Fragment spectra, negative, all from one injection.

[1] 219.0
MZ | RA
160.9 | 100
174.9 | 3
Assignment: Ion formula probably C8H5Cl2O3-. This scan alone may not settle the call. Retention time: 5.4 min. Collision energy 35.

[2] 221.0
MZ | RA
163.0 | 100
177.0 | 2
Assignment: Ion formula probably C8H5Cl2O3-. What was isolated is the M+2 isotope of that ion. Retention time: 5.4 min. Collision energy 35.

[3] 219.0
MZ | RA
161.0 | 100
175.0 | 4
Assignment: [M-H]- of C8H6Cl2O3; best candidate, uncertain: 2,4-Dichlorophenoxyacetic acid, O=C(O)COc1ccc(Cl)cc1Cl. Retention time: 5.5 min. Collision energy 35.

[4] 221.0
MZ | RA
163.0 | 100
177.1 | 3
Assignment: Ion formula probably C8H5Cl2O3-. What was isolated is the M+2 isotope of that ion. Retention time: 5.5 min. Collision energy 35.

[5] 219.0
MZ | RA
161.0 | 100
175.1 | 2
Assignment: Likely 2,4-Dichlorophenoxyacetic acid, O=C(O)COc1ccc(Cl)cc1Cl (C8H6Cl2O3, [M-H]-). Likely class: Benzene and substituted derivatives. Confidence 0.74. Retention time: 5.5 min. Collision energy 35.
Candidates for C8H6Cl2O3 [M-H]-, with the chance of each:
2,4-Dichlorophenoxyacetic acid, O=C(O)COc1ccc(Cl)cc1Cl, p=0.74
not listed, p=0.26

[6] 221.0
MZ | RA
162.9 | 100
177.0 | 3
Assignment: Composition C8H5Cl2O3-; not identified further. What was isolated is the M+2 isotope of that ion. Retention time: 5.5 min. Collision energy 35.

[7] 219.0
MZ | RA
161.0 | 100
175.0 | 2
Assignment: Ion formula probably C8H5Cl2O3-. Retention time: 5.5 min. Collision energy 35.

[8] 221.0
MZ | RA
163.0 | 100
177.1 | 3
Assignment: Ion formula probably C8H5Cl2O3-. What was isolated is the M+2 isotope of that ion. Retention time: 5.5 min. Collision energy 35.

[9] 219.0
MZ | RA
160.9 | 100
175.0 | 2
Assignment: [M-H]- of C8H6Cl2O3; best candidate, uncertain: 2,4-Dichlorophenoxyacetic acid, O=C(O)COc1ccc(Cl)cc1Cl. Retention time: 5.6 min. Collision energy 35.

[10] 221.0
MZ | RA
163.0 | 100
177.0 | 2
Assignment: Ion formula probably C8H5Cl2O3-. What was isolated is the M+2 isotope of that ion. Retention time: 5.6 min. Collision energy 35.

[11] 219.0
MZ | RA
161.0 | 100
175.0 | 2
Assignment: Ion formula probably C8H5Cl2O3-. Retention time: 5.6 min. Collision energy 35.

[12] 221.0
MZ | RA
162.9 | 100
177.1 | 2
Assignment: Ion formula probably C8H5Cl2O3-. What was isolated is the M+2 isotope of that ion. Retention time: 5.6 min. Collision energy 35.

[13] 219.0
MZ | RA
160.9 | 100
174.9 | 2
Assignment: Ion formula probably C8H5Cl2O3-. This scan alone may not settle the call. Retention time: 5.6 min. Collision energy 35.

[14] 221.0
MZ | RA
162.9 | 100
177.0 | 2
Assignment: Ion formula probably C8H5Cl2O3-. What was isolated is the M+2 isotope of that ion. Retention time: 5.6 min. Collision energy 35.

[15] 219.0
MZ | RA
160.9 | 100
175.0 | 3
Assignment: Ion formula probably C8H5Cl2O3-. This scan alone may not settle the call. Retention time: 5.6 min. Collision energy 35.

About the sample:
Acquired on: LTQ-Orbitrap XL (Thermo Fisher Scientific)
Sample metadata: blank injection
Title: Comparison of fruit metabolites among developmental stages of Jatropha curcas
